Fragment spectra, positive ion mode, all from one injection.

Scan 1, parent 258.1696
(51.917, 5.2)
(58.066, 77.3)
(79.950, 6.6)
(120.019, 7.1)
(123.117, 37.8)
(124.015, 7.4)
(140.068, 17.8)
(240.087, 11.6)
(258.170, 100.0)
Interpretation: Ion C13H24NO4+, likely [M+H]+ of C13H23NO4; structure open. Elutes at 0.7 min.
Ranked candidates for C13H23NO4 [M+H]+: 4-oxo-4-(2,2,6,6-tetramethylpiperidin-4-yl)oxybutanoic acid, CC1(C)CC(OC(=O)CCC(=O)O)CC(C)(C)N1: 45% | COC(=O)CC(=O)OC1CC(C)(C)NC(C)(C)C1: 8% | none of these: 47%

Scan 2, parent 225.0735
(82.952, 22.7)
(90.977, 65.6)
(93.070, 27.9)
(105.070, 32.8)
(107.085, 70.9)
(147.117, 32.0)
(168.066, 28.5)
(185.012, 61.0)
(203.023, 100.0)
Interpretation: By mass alone: 93.070 C7H9+. Elutes at 0.7 min.

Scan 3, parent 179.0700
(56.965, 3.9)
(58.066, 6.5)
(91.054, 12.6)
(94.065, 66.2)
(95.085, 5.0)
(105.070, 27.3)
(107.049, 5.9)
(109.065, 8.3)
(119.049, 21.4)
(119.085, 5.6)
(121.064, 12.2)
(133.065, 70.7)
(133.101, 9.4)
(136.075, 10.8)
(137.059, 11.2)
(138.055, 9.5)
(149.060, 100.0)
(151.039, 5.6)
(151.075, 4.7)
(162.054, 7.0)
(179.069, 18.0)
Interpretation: Precursor loses CH2O to 149.060, CH2O2 to 133.065, C2H4O2 to 119.049, C2H2O3 to 105.070. Fragment formulas: 149.060 C9H9O2+, 133.065 C9H9O+. Ion C10H11O3+, likely [M+H]+ of C10H10O3; structure open. Elutes at 2.0 min.
Ranked candidates for C10H10O3 [M+H]+: 2-Oxo-4-phenylbutyric acid, O=C(O)C(=O)CCc1ccccc1: 26% | none of these: 74%

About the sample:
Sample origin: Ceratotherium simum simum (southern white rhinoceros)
Mass spectrometer: Q Exactive
Study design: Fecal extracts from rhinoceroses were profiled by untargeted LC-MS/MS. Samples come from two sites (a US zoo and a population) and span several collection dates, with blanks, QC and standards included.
This injection: extract: methanol-water (1:1); method: C18 reverse phase, positive ESI, Q Exactive; sex: male; material: feces; health: healthy
Data set: SD Zoo - Rhino fecal samples 2019
Accession: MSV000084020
